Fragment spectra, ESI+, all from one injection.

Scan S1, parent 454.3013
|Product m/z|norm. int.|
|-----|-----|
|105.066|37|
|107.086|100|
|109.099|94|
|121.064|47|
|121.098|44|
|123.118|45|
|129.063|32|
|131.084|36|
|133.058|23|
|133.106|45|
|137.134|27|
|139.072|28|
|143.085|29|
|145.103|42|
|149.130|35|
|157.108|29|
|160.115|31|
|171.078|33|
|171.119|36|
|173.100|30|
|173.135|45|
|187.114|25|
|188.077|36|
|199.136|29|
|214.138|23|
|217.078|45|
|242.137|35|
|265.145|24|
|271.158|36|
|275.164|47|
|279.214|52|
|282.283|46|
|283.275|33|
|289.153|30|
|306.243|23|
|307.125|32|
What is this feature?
Fragments with one fitting formula: 123.118 C9H15+, 121.098 C4H13N2O2+, 107.086 C8H11+, 105.066 C3H9N2O2+. No confident formula. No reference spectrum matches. Eluted at 2133 s.

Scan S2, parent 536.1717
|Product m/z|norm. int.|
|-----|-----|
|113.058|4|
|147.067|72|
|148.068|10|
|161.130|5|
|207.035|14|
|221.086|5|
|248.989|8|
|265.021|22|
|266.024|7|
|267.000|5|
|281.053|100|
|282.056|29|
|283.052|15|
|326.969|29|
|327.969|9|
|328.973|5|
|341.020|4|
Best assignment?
Likely siloxane background ion. Estimated probability 0.95. Eluted at 2143 s.

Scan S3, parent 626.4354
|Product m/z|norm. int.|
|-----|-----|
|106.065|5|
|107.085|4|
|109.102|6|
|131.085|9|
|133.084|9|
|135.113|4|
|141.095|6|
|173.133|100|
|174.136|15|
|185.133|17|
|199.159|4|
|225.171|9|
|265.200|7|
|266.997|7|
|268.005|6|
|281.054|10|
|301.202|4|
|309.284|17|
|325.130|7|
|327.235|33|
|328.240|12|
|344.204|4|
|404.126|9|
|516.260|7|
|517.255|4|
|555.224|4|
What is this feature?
Fragments with one fitting formula: 173.133 C13H17+, 109.102 C8H13+. No confident formula. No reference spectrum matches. Eluted at 2146 s.

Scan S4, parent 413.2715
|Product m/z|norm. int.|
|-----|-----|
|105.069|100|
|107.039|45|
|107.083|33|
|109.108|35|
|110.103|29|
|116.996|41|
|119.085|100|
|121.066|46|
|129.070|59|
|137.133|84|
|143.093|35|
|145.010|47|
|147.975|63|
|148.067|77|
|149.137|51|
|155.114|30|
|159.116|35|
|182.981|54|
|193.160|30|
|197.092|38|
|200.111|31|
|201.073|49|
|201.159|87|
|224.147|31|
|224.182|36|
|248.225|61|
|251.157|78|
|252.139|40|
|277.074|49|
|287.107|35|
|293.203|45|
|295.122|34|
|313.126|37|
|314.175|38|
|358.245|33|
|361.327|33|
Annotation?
Fragments with one fitting formula: 143.093 C5H11N4O+, 137.133 C10H17+, 129.070 C10H9+. No confident formula. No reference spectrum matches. Eluted at 2155 s.

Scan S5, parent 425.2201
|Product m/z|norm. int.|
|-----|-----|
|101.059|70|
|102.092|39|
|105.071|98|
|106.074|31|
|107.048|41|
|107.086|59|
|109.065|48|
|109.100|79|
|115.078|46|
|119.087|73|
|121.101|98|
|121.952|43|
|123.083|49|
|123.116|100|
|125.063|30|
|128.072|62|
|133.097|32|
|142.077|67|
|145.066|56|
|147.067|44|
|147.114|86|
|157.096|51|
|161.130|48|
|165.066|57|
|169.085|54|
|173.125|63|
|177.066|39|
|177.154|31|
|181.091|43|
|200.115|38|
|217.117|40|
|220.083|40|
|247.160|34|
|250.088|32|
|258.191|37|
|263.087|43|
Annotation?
Fragments with one fitting formula: 147.067 C7H7N4+, 109.065 C7H9O+, 107.086 C8H11+. No confident formula. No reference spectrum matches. Eluted at 2166 s.

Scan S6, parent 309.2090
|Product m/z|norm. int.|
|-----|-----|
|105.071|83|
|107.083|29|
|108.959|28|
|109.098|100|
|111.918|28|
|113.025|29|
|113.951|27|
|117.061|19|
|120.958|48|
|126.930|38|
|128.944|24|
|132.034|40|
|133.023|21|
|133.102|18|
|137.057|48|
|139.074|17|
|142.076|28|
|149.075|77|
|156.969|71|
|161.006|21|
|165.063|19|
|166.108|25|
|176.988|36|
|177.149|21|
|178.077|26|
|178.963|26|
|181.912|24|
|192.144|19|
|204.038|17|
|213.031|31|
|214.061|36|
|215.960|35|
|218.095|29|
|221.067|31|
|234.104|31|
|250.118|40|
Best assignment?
Fragments with one fitting formula: 105.071 C8H9+. No confident formula. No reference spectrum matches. Eluted at 2172 s.

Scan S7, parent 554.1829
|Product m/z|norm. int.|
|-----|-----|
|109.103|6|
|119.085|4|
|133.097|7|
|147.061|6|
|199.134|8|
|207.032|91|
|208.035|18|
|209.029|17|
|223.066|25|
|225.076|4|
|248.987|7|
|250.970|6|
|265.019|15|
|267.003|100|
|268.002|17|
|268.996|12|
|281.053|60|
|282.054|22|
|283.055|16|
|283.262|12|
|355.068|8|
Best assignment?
Likely siloxane background ion. Estimated probability 0.95. Eluted at 2178 s.

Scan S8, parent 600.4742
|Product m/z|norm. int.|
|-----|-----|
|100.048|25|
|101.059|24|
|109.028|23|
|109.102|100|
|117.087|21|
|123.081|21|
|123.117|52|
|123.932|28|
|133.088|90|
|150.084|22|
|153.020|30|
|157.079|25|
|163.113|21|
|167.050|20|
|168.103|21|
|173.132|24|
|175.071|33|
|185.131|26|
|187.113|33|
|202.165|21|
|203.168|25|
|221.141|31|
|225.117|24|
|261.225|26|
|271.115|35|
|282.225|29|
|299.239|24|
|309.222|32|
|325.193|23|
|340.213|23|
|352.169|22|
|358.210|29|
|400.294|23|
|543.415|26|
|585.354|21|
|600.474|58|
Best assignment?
Fragments with one fitting formula: 123.081 C8H11O+, 109.102 C8H13+. No confident formula. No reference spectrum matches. Eluted at 2186 s.

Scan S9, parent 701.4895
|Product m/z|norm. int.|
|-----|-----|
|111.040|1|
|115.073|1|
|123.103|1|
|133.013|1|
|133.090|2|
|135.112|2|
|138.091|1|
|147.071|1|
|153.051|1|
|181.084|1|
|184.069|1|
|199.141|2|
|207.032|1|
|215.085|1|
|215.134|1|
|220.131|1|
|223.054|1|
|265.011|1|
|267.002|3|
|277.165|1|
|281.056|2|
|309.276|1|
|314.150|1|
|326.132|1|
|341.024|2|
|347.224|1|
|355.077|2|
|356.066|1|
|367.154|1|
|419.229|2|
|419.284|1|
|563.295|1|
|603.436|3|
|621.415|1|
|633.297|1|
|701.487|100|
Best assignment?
Likely siloxane background ion. A better scan would help confirm this. Estimated probability 0.93. Eluted at 2202 s.

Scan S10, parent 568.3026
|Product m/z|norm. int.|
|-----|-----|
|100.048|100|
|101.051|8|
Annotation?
Ranked ion formulas (unconfirmed): C29H43N3NaO7+ (69% of fragment height). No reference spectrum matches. Eluted at 2238 s.

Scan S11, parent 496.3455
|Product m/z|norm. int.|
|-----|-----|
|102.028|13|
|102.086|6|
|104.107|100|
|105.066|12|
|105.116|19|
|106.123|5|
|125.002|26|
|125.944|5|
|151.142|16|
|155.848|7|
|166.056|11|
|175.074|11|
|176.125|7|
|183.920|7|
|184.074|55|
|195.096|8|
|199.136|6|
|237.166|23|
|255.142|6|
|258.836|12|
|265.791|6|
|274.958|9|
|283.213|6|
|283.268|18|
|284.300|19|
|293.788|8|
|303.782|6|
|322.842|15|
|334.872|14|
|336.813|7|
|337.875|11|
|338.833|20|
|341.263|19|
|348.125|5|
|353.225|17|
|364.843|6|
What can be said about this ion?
Fragments with one fitting formula: 105.066 C3H9N2O2+, 104.107 C5H14NO+. Often a marker: 104.107 (choline); isomers are possible. No confident formula. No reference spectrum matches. Eluted at 2275 s.

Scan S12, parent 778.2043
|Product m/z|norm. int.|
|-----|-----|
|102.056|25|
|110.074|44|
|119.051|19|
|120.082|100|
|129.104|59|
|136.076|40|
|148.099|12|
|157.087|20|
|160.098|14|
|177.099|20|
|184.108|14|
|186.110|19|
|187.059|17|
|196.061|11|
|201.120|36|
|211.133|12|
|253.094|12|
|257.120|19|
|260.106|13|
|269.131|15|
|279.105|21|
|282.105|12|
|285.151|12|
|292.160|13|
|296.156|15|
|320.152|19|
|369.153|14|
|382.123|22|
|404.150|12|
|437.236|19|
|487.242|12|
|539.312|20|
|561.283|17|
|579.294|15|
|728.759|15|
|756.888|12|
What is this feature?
Fragments with one fitting formula: 157.087 C8H13O3+, 136.076 C8H10NO+, 120.082 C8H10N+, 102.056 C4H8NO2+. Often a marker: 136.076 (tyrosine immonium), 120.082 (phenylalanine immonium); isomers are possible. No confident formula. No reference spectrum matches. Eluted at 2281 s.

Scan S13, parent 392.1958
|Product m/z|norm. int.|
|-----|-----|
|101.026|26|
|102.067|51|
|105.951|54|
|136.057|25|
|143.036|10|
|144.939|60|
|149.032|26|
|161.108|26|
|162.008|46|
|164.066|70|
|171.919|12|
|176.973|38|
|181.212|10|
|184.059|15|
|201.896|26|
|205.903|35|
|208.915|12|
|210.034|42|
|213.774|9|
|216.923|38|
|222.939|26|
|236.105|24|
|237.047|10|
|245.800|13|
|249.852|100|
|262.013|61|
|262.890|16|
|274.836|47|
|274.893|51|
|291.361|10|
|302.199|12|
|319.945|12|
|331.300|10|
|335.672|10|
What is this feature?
Fragments with one fitting formula: 161.108 C10H13N2+, 102.067 C3H8N3O+. No confident formula. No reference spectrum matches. Eluted at 2296 s.

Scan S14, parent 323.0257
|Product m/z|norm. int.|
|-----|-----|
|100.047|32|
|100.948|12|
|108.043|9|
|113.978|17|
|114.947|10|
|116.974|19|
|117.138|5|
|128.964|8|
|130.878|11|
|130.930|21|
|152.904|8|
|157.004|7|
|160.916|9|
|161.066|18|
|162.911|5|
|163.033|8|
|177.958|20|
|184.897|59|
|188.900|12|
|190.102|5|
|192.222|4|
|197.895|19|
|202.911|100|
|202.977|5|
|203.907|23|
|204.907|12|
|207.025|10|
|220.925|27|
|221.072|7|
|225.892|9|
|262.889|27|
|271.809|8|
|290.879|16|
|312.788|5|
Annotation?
Likely inorganic or metal-containing ion. Estimated probability 0.65. Eluted at 2302 s.

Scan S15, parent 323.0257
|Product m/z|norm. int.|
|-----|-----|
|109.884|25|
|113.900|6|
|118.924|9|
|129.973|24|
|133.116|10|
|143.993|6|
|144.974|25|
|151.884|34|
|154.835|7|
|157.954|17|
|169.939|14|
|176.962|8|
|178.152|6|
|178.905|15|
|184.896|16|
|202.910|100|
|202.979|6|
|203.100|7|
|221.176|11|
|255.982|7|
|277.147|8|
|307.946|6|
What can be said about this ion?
Likely inorganic or metal-containing ion. Estimated probability 0.65. Eluted at 2428 s.

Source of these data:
Listed for the study as a whole: Human, Rat, Mouse, Monkey
MS platform: 6530 QTOF/MS
Time: 4 h
Material: liver microsomes
Title: sildenafil citrate in vitro metabolism data at human, rat, mouse, monkey, dog microsome
Keywords: sildenafil, liver microsome, metabolite, metabolism
Repository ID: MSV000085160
